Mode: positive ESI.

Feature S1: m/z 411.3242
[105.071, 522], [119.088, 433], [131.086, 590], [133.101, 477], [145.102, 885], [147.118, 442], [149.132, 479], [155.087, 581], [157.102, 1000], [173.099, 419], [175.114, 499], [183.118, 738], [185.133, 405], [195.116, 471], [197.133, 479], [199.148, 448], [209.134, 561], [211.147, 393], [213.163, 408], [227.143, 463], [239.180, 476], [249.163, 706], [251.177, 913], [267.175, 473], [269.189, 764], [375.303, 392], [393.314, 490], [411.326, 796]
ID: Losses from the precursor: H2O to 393.314, 2 H2O to 375.303. Peaks explained: 269.189 C19H25O+, 183.118 C14H15+, 157.102 C12H13+, 145.102 C11H13+. Tentative composition C28H43O2+. Class: Steroids and steroid derivatives. RT = 439 s

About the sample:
Species: Trachymyrmex septentrionalis fungus garden with fungus
MS platform: maXis
Sample metadata: strain: JKS1884; method: C18 reverse phase, ESI positive, maXis Q-TOF; material: fungus garden; extract: dichloromethane-methanol 2:1
Project: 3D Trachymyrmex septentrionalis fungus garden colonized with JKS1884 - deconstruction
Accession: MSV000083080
